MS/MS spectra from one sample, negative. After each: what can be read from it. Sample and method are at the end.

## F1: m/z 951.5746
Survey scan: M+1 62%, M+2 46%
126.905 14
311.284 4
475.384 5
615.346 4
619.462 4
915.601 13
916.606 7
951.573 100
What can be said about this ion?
Tentative composition C56H84ClO10-. Another ion of the same compound would help confirm this. Elutes at 661 s.

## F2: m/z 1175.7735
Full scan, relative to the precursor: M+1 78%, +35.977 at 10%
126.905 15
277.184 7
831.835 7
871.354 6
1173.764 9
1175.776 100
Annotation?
Tentative composition C66H112O15P-. Elutes at 650 s.

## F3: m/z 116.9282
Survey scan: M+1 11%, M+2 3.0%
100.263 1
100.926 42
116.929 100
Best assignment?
Likely inorganic or metal-containing ion. This scan alone may not settle the call. Elutes at 648 s.

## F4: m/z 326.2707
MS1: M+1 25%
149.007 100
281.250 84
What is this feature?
Composition C19H36NO3-; not identified further. This scan alone may not settle the call. Much of the strong signal is not assigned to this ion. Elutes at 644 s.

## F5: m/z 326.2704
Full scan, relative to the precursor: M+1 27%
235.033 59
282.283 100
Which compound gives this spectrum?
Composition C19H36NO3-; not identified further. This scan alone may not settle the call. Elutes at 646 s.

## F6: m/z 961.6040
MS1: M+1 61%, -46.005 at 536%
116.929 4
126.906 14
915.600 100 C49H88O13P- loss of CH2O2
916.604 62 C49H89O13P-•
917.609 15
961.605 2 precursor
Best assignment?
Tentative composition C50H90O15P-. Elutes at 661 s.

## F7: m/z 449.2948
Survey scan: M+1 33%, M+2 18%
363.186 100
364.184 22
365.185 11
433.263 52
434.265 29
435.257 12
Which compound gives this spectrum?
Formula candidates: C23H45O6S- (score 0.08, explains 51%). Elutes at 652 s.

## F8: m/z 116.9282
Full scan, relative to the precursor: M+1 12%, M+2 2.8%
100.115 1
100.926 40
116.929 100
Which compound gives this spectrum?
Likely inorganic or metal-containing ion. This scan alone may not settle the call. Elutes at 668 s.

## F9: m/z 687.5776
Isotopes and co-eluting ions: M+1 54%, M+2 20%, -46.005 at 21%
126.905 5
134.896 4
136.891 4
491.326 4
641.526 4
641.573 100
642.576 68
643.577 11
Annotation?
Likely inorganic or metal-containing ion. Elutes at 657 s.

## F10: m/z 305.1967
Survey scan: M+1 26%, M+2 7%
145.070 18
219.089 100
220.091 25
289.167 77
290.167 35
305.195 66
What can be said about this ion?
Tentative composition C15H29O6-. This scan alone may not settle the call. Elutes at 652 s.

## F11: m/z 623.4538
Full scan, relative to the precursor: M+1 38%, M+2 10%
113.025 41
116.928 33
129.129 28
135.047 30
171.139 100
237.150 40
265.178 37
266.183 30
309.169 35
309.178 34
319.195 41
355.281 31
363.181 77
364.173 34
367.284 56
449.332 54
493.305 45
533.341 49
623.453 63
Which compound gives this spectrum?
Tentative composition C36H63O8-. This scan alone may not settle the call. Much of the strong signal is not assigned to this ion. Elutes at 670 s.

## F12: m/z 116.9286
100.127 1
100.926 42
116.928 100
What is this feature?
Likely inorganic or metal-containing ion. This scan alone may not settle the call. Elutes at 661 s.

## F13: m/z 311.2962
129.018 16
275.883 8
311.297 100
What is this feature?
Tentative composition C20H39O2-. This scan alone may not settle the call. Elutes at 663 s.

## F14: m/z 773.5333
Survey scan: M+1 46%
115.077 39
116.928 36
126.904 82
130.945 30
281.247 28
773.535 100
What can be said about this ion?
Tentative composition C42H78O10P-. This scan alone may not settle the call. Elutes at 648 s.

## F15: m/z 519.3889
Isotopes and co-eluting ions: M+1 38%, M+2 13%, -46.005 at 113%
161.099 9
473.386 100 C27H53O6- loss of CH2O2
474.389 36
475.381 13
What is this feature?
Tentative composition C28H55O8-. This scan alone may not settle the call. Elutes at 657 s.

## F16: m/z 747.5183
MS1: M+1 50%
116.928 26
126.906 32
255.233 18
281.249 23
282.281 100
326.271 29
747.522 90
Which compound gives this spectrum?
Composition C40H76O10P-; not identified further. This scan alone may not settle the call. Much of the strong signal is not assigned to this ion. Elutes at 646 s.

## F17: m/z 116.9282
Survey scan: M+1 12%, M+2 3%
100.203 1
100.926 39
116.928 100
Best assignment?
Likely inorganic or metal-containing ion. This scan alone may not settle the call. Elutes at 646 s.

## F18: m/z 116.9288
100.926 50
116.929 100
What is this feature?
Likely inorganic or metal-containing ion. This scan alone may not settle the call. Elutes at 666 s.

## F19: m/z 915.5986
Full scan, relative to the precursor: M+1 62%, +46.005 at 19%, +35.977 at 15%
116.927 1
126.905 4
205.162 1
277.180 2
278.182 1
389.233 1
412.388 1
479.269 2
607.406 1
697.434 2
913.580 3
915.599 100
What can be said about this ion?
Tentative composition C56H83O10-. This scan alone may not settle the call. Elutes at 660 s.

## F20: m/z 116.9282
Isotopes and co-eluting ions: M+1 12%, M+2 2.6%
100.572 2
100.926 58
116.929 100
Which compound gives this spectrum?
Likely inorganic or metal-containing ion. This scan alone may not settle the call. Elutes at 650 s.

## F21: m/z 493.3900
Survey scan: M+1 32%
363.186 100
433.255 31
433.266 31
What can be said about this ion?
Tentative composition C30H53O5-. Another ion of the same compound would help confirm this. Much of the strong signal is not assigned to this ion. Elutes at 663 s.

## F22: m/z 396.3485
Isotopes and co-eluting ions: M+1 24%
126.904 32
336.329 100 C22H42NO- loss of C2H4O2
Annotation?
Composition C24H46NO3-; not identified further. Elutes at 650 s.

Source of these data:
Organism or sample type: Asparagopsis taxiformis
Acquired on: Bruker timsTOF
Extract: crude extract
Time: Fall
Material: gametophyte thalli
Sampling year: 2022
Sample metadata: fractiontype: Crude
Project: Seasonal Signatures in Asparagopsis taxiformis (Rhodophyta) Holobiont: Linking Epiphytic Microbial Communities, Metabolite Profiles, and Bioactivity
